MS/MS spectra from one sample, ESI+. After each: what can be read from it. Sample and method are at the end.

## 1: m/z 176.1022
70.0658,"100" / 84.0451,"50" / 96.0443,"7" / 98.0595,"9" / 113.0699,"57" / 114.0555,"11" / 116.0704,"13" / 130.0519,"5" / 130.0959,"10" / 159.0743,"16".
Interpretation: Precursor loses NH3 to 159.0743, CH2O2 to 130.0959. Small ions: 116.0704 C5H10NO2+, 98.0595 C5H8NO+. tR 21 s.

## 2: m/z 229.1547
70.0654,"22" <C4H8N+> / 96.0807,"7" <C6H10N+> / 98.0589,"3" / 114.0546,"14" <C5H8NO2+> / 114.0912,"8" <C6H12NO+> / 124.0759,"6" <C7H10NO+> / 142.0856,"100" <C7H12NO2+ loss of C4H9NO> / 143.0890,"6" / 170.0811,"4" / 229.1545,"77" <C11H21N2O3+ precursor>.
Interpretation: Tentatively Tmap, CC(C(=O)N1CCCC1C(=O)[O-])[N+](C)(C)C (C11H21N2O3, [M]+). Confidence 0.68. tR 25 s.
Ranked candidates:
Tmap, CC(C(=O)N1CCCC1C(=O)[O-])[N+](C)(C)C as [M]+: 0.68
C[N+](C)(C)CCC(=O)N1CCCC1C(=O)O as [M]+ (in silico): 0.03
other: 0.29

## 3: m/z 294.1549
86.0957,"20" <C5H12N+> / 127.0400,"18" / 128.1059,"21" <C7H14NO+> / 143.0588,"19" / 161.0675,"36" / 166.0724,"19" / 212.1302,"37" / 230.1384,"100" <C11H20NO4+ loss of CH2O2 + H2O> / 258.1332,"48" <C12H20NO5+ loss of 2 H2O> / 276.1441,"25" <C12H22NO6+ loss of H2O>.
Interpretation: Likely formula C12H23NO7 ([M+H]+, ion C12H24NO7+). Likely class: Carboxylic acids and derivatives. Confidence 0.78. tR 26 s.

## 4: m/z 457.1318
120.0799,"3" / 165.0570,"3" / 219.1360,"3" / 242.0997,"80" / 259.0435,"3" / 275.0734,"10" <C9H16NaO8+> / 317.0849,"7" <C13H17O9+> / 325.0894,"5" <C13H18NaO8+> / 455.1149,"10" / 457.1324,"100" <C18H26NaO12+ precursor>.
Interpretation: Best ion formula, uncertain: C18H26NaO12+. Another ion of the same compound would help confirm this. Confidence 0.62. tR 37 s.

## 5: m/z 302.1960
81.0705,"10" <C6H9+> / 84.0809,"7" <C5H10N+> / 95.0855,"6" <C7H11+> / 101.0222,"3" / 102.0909,"100" <C5H12NO+> / 103.0951,"5" / 123.1163,"46" <C9H15+> / 128.1073,"10" <C7H14NO+> / 184.1691,"3" / 302.1972,"21" <C15H28NO5+ precursor>.
Interpretation: Tentatively CC1(C)CC(OC(=O)CCC(=O)O)CC(C)(C)N1CCO (C15H27NO5, [M+H]+). Confidence 0.65. tR 51 s.
Ranked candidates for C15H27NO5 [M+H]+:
CC1(C)CC(OC(=O)CCC(=O)O)CC(C)(C)N1CCO: 0.65
CC1(C)CC(O)CC(C)(C)N1CCOC(=O)CCC(=O)O: 0.05
CCON1C(C)(C)CC(OC(=O)CCC(=O)O)CC1(C)C: 0.04
CC(O)N1C(C)(C)CC(OC(=O)CCC(=O)O)CC1(C)C: 0.03
other: 0.23

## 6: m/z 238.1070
103.0527,"4" / 105.0705,"29" <C8H9+> / 107.0496,"4" / 117.0572,"8" / 119.0717,"9" / 120.0798,"14" <C8H10N+> / 130.0638,"22" / 132.0800,"100" <C9H10N+> / 133.0844,"9" / 192.1024,"31".
Interpretation: Best ion formula, uncertain: C12H16NO4+. Another ion of the same compound would help confirm this. Confidence 0.60. tR 59 s.

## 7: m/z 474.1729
188.0704,"9" <C11H10NO2+> / 194.0685,"4" / 259.1180,"7" / 284.1138,"10" <C14H14N5O2+> / 302.1248,"10" <C14H16N5O3+> / 327.1200,"48" <C15H15N6O3+> / 328.1220,"10" / 345.1304,"100" <C15H17N6O4+> / 346.1339,"19" / 471.1469,"3".
Interpretation: [M+H]+ of C20H23N7O7, probably Folinic acid, Nc1nc(=O)c2c([nH]1)NCC(CNc1ccc(C(=O)NC(CCC(=O)O)C(=O)O)cc1)N2C=O. Likely class: Carboxylic acids and derivatives. Confidence 0.74. tR 60 s.
Ranked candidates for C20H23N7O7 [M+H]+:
Folinic acid, Nc1nc(=O)c2c([nH]1)NCC(CNc1ccc(C(=O)NC(CCC(=O)O)C(=O)O)cc1)N2C=O: 0.74
CN1C(=O)c2nc(N)nc(=O)n2CC1CNc1ccc(C(=O)NC(CCC(=O)O)C(=O)O)cc1: 0.05
10-Formyltetrahydrofolate, Nc1nc2c(c(=O)[nH]1)NC(CN(C=O)c1ccc(C(=O)NC(CCC(=O)O)C(=O)O)cc1)CN2: 0.03
other: 0.18

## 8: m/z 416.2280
84.0812,"7" <C5H10N+> / 102.0898,"9" / 115.0389,"10" <C5H7O3+> / 123.1153,"20" / 159.0658,"43" / 176.0936,"8" / 216.1231,"100" <C10H18NO4+> / 217.1249,"14" / 242.1376,"12" <C12H20NO4+> / 416.2270,"13" <C20H34NO8+ precursor>.
Interpretation: Likely formula C20H33NO8 ([M+H]+, ion C20H34NO8+). This scan alone may not settle the call. Confidence 0.89. tR 208 s.

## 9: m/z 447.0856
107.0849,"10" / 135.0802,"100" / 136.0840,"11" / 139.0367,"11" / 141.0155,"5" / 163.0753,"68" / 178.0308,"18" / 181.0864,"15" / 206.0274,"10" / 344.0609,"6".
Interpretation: Small ions: 135.0802 C9H11O+, 107.0849 C8H11+. tR 231 s.

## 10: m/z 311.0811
92.0494,"8" <C6H6N+> / 108.0439,"34" <C6H6NO+> / 154.0604,"10" <C6H8N3O2+> / 155.0683,"8" / 156.0111,"33" <C6H6NO2S+> / 156.0763,"100" <C6H10N3O2+> / 173.0580,"9" / 218.0229,"9" <C6H8N3O4S+ loss of C6H7N> / 245.1030,"11" <C12H13N4O2+ loss of H2O2S> / 311.0811,"17" <C12H15N4O4S+ precursor>.
Interpretation: [M+H]+ of C12H14N4O4S, probably Sulfadimethoxine, COc1cc(NS(=O)(=O)c2ccc(N)cc2)nc(OC)n1. Likely class: Benzene and substituted derivatives. Confidence 0.79. tR 262 s.
Ranked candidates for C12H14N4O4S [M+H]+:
Sulfadimethoxine, COc1cc(NS(=O)(=O)c2ccc(N)cc2)nc(OC)n1: 0.79
sulphamoprine, COc1cc(OC)nc(NS(=O)(=O)c2ccc(N)cc2)n1: 0.09
Sulfadoxine, COc1ncnc(NS(=O)(=O)c2ccc(N)cc2)c1OC: 0.05
other: 0.07

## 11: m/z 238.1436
109.0650,"8" <C7H9O+> / 119.0853,"6" <C9H11+> / 121.0881,"4" / 136.1117,"25" <C9H14N+> / 137.0961,"4" <C9H13O+> / 148.0751,"26" <C9H10NO+ loss of C4H10O2> / 150.1290,"5" / 178.1227,"100" <C11H16NO+ loss of C2H4O2> / 179.1254,"8" / 238.1429,"7" <C13H20NO3+ precursor>.
Interpretation: Likely formula C13H19NO3 ([M+H]+, ion C13H20NO3+). Confidence 0.86. tR 326 s.

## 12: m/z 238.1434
119.0836,"7" / 121.0860,"7" <C5H13O3+> / 136.1125,"32" <C9H14N+> / 148.0732,"21" / 149.0817,"12" / 150.1273,"6" <C10H16N+ loss of C3H4O3> / 162.0907,"6" <C10H12NO+ loss of C3H8O2> / 178.1224,"100" <C11H16NO+ loss of C2H4O2> / 179.1231,"8" / 238.1448,"7" <C13H20NO3+ precursor>.
Interpretation: Likely formula C13H19NO3 ([M+H]+, ion C13H20NO3+). Confidence 0.89. tR 327 s.

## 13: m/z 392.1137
279.0987,"8" / 305.0816,"21" / 308.0885,"7" / 323.0889,"7" / 336.0877,"13" / 346.1083,"7" / 364.1179,"22" <C21H18NO5+ loss of CO> / 374.1017,"80" <C22H16NO5+ loss of H2O> / 375.1050,"22" / 392.1122,"100" <C22H18NO6+ precursor>.
Interpretation: Best ion formula, uncertain: C22H18NO6+. Confidence 0.76. tR 337 s.

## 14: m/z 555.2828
81.0699,"13" <C6H9+> / 121.1008,"17" <C9H13+> / 135.1166,"24" <C10H15+> / 137.1313,"15" <C10H17+> / 149.1311,"16" <C11H17+> / 219.2101,"55" <C16H27+> / 237.2213,"100" <C16H29O+> / 238.2264,"25" / 311.2580,"80" <C19H35O3+> / 312.2617,"18".
Interpretation: A weak lead: SQMG 16:1, C25H46O11S, [M+H]+. Confidence 0.68. tR 389 s.

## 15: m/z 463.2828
95.0853,"10" <C7H11+> / 98.9836,"11" <H4O4P+> / 123.1180,"6" / 127.0157,"15" <C2H8O4P+> / 147.1150,"6" / 155.0098,"18" <C3H8O5P+> / 183.0418,"9" <C5H12O5P+> / 263.2358,"6" <C18H31O+> / 337.2742,"100" <C21H37O3+> / 338.2777,"22".
Interpretation: [M+H]+ of C23H43O7P; a weak lead is CCCCCC=CCC=CCCCCCCCC(=O)OCC(O)COP(=O)(O)OCC or something close to it. Likely class: Glycerophospholipids. Confidence 0.53. tR 442 s.
Ranked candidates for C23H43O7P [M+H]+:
CCCCCC=CCC=CCCCCCCCC(=O)OCC(O)COP(=O)(O)OCC: 0.41
CCCCCC=CCC=CCCCCCCCC(=O)OC(CO)COP(=O)(O)OCC (in silico): 0.05
other: 0.54

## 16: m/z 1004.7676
304.2643,"8" / 306.2794,"100" <C20H36NO+> / 307.2829,"22" / 308.2950,"47" <C20H38NO+> / 309.2976,"7" / 597.4879,"4" <C39H65O4+> / 599.5041,"40" <C39H67O4+> / 600.5083,"15" / 601.5204,"32" <C42H67NO+•> / 602.5253,"14".
Interpretation: Likely formula C59H106NO9P ([M+H]+, ion C59H107NO9P+). Likely class: Glycerophospholipids. Confidence 0.94. tR 511 s.
Ranked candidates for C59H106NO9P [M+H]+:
CCCCCC=CCC=CCCCCCCCC(=O)NCCOP(=O)(O)OCC(COC(=O)CCCCCCCC=CCCCCCCCC)OC(=O)CCCCCCCC=CCC=CCCCCC: 0.30
other: 0.70

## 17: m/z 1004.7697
304.2643,"10" / 306.2788,"100" <C20H36NO+> / 307.2833,"25" / 308.2956,"39" / 309.2968,"8" / 599.5044,"36" <C39H67O4+> / 600.5098,"18" / 601.5193,"32" <C39H69O4+> / 602.5232,"16" <C35H73NO4P+>.
Interpretation: Likely formula C59H106NO9P ([M+H]+, ion C59H107NO9P+). Likely class: Glycerophospholipids. Confidence 0.94. tR 515 s.
Ranked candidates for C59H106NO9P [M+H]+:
CCCCCC=CCC=CCCCCCCCC(=O)NCCOP(=O)(O)OCC(COC(=O)CCCCCCCC=CCCCCCCCC)OC(=O)CCCCCCCC=CCC=CCCCCC: 0.30
other: 0.70

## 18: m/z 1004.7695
304.2641,"8" / 306.2792,"100" <C20H36NO+> / 307.2836,"20" / 308.2955,"46" / 309.2997,"7" / 599.5043,"37" <C39H67O4+> / 600.5058,"16" / 601.5169,"31" <C39H69O4+> / 602.5240,"13" <C35H73NO4P+> / 603.5270,"3".
Interpretation: Likely formula C59H106NO9P ([M+H]+, ion C59H107NO9P+). Likely class: Glycerophospholipids. Confidence 0.94. tR 516 s.
Ranked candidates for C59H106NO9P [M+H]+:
CCCCCC=CCC=CCCCCCCCC(=O)NCCOP(=O)(O)OCC(COC(=O)CCCCCCCC=CCCCCCCCC)OC(=O)CCCCCCCC=CCC=CCCCCC: 0.30
other: 0.70

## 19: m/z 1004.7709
304.2628,"7" <C20H34NO+> / 306.2791,"100" <C20H36NO+> / 307.2820,"18" / 308.2953,"49" <C20H38NO+> / 309.2979,"10" / 599.5024,"41" <C39H67O4+> / 600.5089,"18" <C35H71NO4P+> / 601.5170,"37" <C39H69O4+> / 602.5204,"14" / 603.5209,"5".
Interpretation: Likely formula C59H106NO9P ([M+H]+, ion C59H107NO9P+). Likely class: Glycerophospholipids. Confidence 0.94. tR 527 s.
Ranked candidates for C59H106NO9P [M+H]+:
CCCCCC=CCC=CCCCCCCCC(=O)NCCOP(=O)(O)OCC(COC(=O)CCCCCCCC=CCCCCCCCC)OC(=O)CCCCCCCC=CCC=CCCCCC: 0.30
other: 0.70

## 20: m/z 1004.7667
263.2359,"4" / 304.2654,"7" / 306.2792,"100" <C20H36NO+> / 307.2819,"22" / 308.2952,"46" <C20H38NO+> / 309.2973,"12" / 599.5037,"34" <C39H67O4+> / 600.5084,"13" / 601.5193,"31" <C39H69O4+> / 602.5207,"11".
Interpretation: Likely formula C59H106NO9P ([M+H]+, ion C59H107NO9P+). Likely class: Glycerophospholipids. Confidence 0.94. tR 530 s.
Ranked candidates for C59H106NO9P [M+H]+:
CCCCCC=CCC=CCCCCCCCC(=O)NCCOP(=O)(O)OCC(COC(=O)CCCCCCCC=CCCCCCCCC)OC(=O)CCCCCCCC=CCC=CCCCCC: 0.30
other: 0.70

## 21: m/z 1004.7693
263.2335,"3" / 304.2624,"6" <C20H34NO+> / 306.2792,"100" <C20H36NO+> / 307.2831,"21" / 308.2947,"51" <C20H38NO+> / 309.2980,"9" / 599.5035,"37" <C39H67O4+> / 600.5064,"19" / 601.5177,"34" <C39H69O4+> / 602.5215,"15".
Interpretation: Likely formula C59H106NO9P ([M+H]+, ion C59H107NO9P+). Likely class: Glycerophospholipids. Confidence 0.94. tR 531 s.
Ranked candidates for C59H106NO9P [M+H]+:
CCCCCC=CCC=CCCCCCCCC(=O)NCCOP(=O)(O)OCC(COC(=O)CCCCCCCC=CCCCCCCCC)OC(=O)CCCCCCCC=CCC=CCCCCC: 0.30
other: 0.70

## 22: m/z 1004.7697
304.2648,"6" / 306.2793,"100" <C20H36NO+> / 307.2828,"21" / 308.2944,"52" <C20H38NO+> / 309.2975,"11" / 599.5038,"38" <C39H67O4+> / 600.5073,"15" / 601.5192,"36" <C39H69O4+> / 602.5218,"13" / 603.5258,"3".
Interpretation: Likely formula C59H106NO9P ([M+H]+, ion C59H107NO9P+). Likely class: Glycerophospholipids. Confidence 0.94. tR 545 s.
Ranked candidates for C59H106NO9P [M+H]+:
CCCCCC=CCC=CCCCCCCCC(=O)NCCOP(=O)(O)OCC(COC(=O)CCCCCCCC=CCCCCCCCC)OC(=O)CCCCCCCC=CCC=CCCCCC: 0.30
other: 0.70

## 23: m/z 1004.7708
263.2375,"5" / 304.2658,"5" / 306.2792,"100" <C20H36NO+> / 307.2831,"20" / 308.2946,"48" <C20H38NO+> / 309.2980,"11" / 599.5040,"37" <C39H67O4+> / 600.5063,"15" / 601.5186,"39" <C39H69O4+> / 602.5228,"14".
Interpretation: Likely formula C59H106NO9P ([M+H]+, ion C59H107NO9P+). Likely class: Glycerophospholipids. Confidence 0.94. tR 547 s.
Ranked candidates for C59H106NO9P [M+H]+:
CCCCCC=CCC=CCCCCCCCC(=O)NCCOP(=O)(O)OCC(COC(=O)CCCCCCCC=CCCCCCCCC)OC(=O)CCCCCCCC=CCC=CCCCCC: 0.30
other: 0.70

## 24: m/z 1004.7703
304.2634,"5" <C20H34NO+> / 306.2791,"100" <C20H36NO+> / 307.2820,"25" / 308.2942,"61" <C20H38NO+> / 309.2984,"10" / 599.5038,"36" <C39H67O4+> / 600.5077,"16" / 601.5180,"41" <C39H69O4+> / 602.5215,"19" / 603.5273,"4".
Interpretation: Likely formula C59H106NO9P ([M+H]+, ion C59H107NO9P+). Likely class: Glycerophospholipids. Confidence 0.94. tR 548 s.
Ranked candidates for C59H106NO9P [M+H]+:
CCCCCC=CCC=CCCCCCCCC(=O)NCCOP(=O)(O)OCC(COC(=O)CCCCCCCC=CCCCCCCCC)OC(=O)CCCCCCCC=CCC=CCCCCC: 0.30
other: 0.70

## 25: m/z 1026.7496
426.2398,"100" / 427.2438,"28" / 428.2542,"45" / 599.4992,"20" / 601.5186,"23" <C39H69O4+> / 621.4845,"22" / 623.5000,"32" / 719.4611,"39" / 721.4786,"41" / 1026.7484,"47" <C59H106NNaO9P+ precursor>.
Interpretation: Likely formula C59H106NO9P ([M+Na]+, ion C59H106NNaO9P+). Likely class: Glycerophospholipids. Confidence 0.80. tR 548 s.
Ranked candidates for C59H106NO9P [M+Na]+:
CCCCCC=CCC=CCCCCCCCC(=O)NCCOP(=O)(O)OCC(COC(=O)CCCCCCCC=CCC=CCCCCC)OC(=O)CCCCCCCC=CCCCCCCCC: 0.26
other: 0.74

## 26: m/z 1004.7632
263.2382,"4" / 304.2628,"6" <C20H34NO+> / 306.2792,"100" <C20H36NO+> / 307.2822,"24" / 308.2944,"56" <C20H38NO+> / 309.2981,"10" / 599.5020,"38" <C39H67O4+> / 600.5074,"14" / 601.5186,"37" <C39H69O4+> / 602.5229,"16".
Interpretation: Likely formula C59H106NO9P ([M+H]+, ion C59H107NO9P+). Likely class: Glycerophospholipids. Confidence 0.94. tR 552 s.
Ranked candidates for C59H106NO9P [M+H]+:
CCCCCC=CCC=CCCCCCCCC(=O)NCCOP(=O)(O)OCC(COC(=O)CCCCCCCC=CCCCCCCCC)OC(=O)CCCCCCCC=CCC=CCCCCC: 0.30
other: 0.70

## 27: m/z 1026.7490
120.9659,"21" / 426.2380,"100" / 427.2432,"21" / 428.2532,"55" / 601.5174,"27" / 621.4856,"31" / 623.4973,"30" / 719.4672,"37" / 721.4797,"35" <C41H70O8P+> / 1026.7494,"28" <C59H106NNaO9P+ precursor>.
Interpretation: Likely formula C59H106NO9P ([M+Na]+, ion C59H106NNaO9P+). Likely class: Glycerophospholipids. Confidence 0.80. tR 554 s.
Ranked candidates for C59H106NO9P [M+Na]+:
CCCCCC=CCC=CCCCCCCCC(=O)NCCOP(=O)(O)OCC(COC(=O)CCCCCCCC=CCC=CCCCCC)OC(=O)CCCCCCCC=CCCCCCCCC: 0.26
other: 0.74

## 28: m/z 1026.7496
426.2372,"100" <C20H38NNaO5P+> / 427.2418,"17" / 428.2545,"48" / 601.5182,"18" <C39H69O4+> / 621.4843,"24" / 623.5005,"23" / 719.4620,"34" / 721.4788,"33" / 722.4782,"17" / 1026.7512,"31" <C59H106NNaO9P+ precursor>.
Interpretation: Likely formula C59H106NO9P ([M+Na]+, ion C59H106NNaO9P+). Likely class: Glycerophospholipids. Confidence 0.80. tR 554 s.
Ranked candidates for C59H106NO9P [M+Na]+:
CCCCCC=CCC=CCCCCCCCC(=O)NCCOP(=O)(O)OCC(COC(=O)CCCCCCCC=CCC=CCCCCC)OC(=O)CCCCCCCC=CCCCCCCCC: 0.26
other: 0.74

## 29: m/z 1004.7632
304.2641,"4" / 306.2794,"100" <C20H36NO+> / 307.2831,"24" / 308.2947,"56" <C20H38NO+> / 309.2987,"13" / 599.5043,"37" <C39H67O4+> / 600.5070,"15" / 601.5198,"42" / 602.5231,"16" / 603.5251,"4".
Interpretation: Likely formula C59H106NO9P ([M+H]+, ion C59H107NO9P+). Likely class: Glycerophospholipids. Confidence 0.94. tR 558 s.
Ranked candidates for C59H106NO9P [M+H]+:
CCCCCC=CCC=CCCCCCCCC(=O)NCCOP(=O)(O)OCC(COC(=O)CCCCCCCC=CCCCCCCCC)OC(=O)CCCCCCCC=CCC=CCCCCC: 0.30
other: 0.70

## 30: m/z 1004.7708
304.2633,"3" / 306.2795,"100" <C20H36NO+> / 307.2827,"22" / 308.2949,"53" <C20H38NO+> / 309.2984,"12" / 599.5044,"35" <C39H67O4+> / 600.5063,"13" / 601.5192,"40" <C39H69O4+> / 602.5216,"17" / 603.5253,"4".
Interpretation: Likely formula C59H106NO9P ([M+H]+, ion C59H107NO9P+). Likely class: Glycerophospholipids. Confidence 0.94. tR 560 s.
Ranked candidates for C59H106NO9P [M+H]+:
CCCCCC=CCC=CCCCCCCCC(=O)NCCOP(=O)(O)OCC(COC(=O)CCCCCCCC=CCCCCCCCC)OC(=O)CCCCCCCC=CCC=CCCCCC: 0.30
other: 0.70

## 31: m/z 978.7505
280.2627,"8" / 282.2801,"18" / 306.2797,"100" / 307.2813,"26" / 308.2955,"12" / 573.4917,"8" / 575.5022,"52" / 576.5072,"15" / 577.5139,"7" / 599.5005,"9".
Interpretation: Ion formula C57H105NO9P+; adduct and structure open. tR 579 s.

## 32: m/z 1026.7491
120.9650,"25" / 426.2388,"100" / 427.2420,"22" / 428.2526,"56" <C20H40NNaO5P+> / 621.4850,"31" / 623.4990,"41" / 719.4630,"39" / 721.4755,"42" / 722.4835,"21" / 1026.7473,"38" <C59H106NNaO9P+ precursor>.
Interpretation: Likely formula C59H106NO9P ([M+Na]+, ion C59H106NNaO9P+). Likely class: Glycerophospholipids. Confidence 0.80. tR 584 s.
Ranked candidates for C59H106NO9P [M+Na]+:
CCCCCC=CCC=CCCCCCCCC(=O)NCCOP(=O)(O)OCC(COC(=O)CCCCCCCC=CCC=CCCCCC)OC(=O)CCCCCCCC=CCCCCCCCC: 0.26
other: 0.74

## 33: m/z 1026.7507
120.9661,"19" / 426.2385,"100" / 427.2430,"23" / 428.2541,"56" / 601.5183,"19" <C39H69O4+> / 621.4855,"28" / 623.4985,"31" / 719.4599,"31" / 721.4775,"42" / 1026.7511,"38" <C59H106NNaO9P+ precursor>.
Interpretation: Likely formula C59H106NO9P ([M+Na]+, ion C59H106NNaO9P+). Likely class: Glycerophospholipids. Confidence 0.80. tR 587 s.
Ranked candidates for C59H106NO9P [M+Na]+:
CCCCCC=CCC=CCCCCCCCC(=O)NCCOP(=O)(O)OCC(COC(=O)CCCCCCCC=CCC=CCCCCC)OC(=O)CCCCCCCC=CCCCCCCCC: 0.26
other: 0.74

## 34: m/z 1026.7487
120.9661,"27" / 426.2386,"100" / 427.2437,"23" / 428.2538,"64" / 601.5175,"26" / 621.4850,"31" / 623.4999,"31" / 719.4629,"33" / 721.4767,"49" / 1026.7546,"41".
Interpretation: Likely formula C59H106NO9P ([M+Na]+, ion C59H106NNaO9P+). Likely class: Glycerophospholipids. Confidence 0.80. tR 588 s.
Ranked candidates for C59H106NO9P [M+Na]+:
CCCCCC=CCC=CCCCCCCCC(=O)NCCOP(=O)(O)OCC(COC(=O)CCCCCCCC=CCC=CCCCCC)OC(=O)CCCCCCCC=CCCCCCCCC: 0.26
other: 0.74

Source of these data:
Source given for the study: food metagenome
MS platform: maXis
Study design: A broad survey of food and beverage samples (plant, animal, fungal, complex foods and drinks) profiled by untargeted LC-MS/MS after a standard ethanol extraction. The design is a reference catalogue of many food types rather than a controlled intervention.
Setting: solid material, frozen
Food category: food_source_plant
Material: Persimmon_raw
Method: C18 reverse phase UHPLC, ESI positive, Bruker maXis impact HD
Extract: ethanol-water (19:1)
Data set: GFOP - Food - Beverage - Data set 1
Accession: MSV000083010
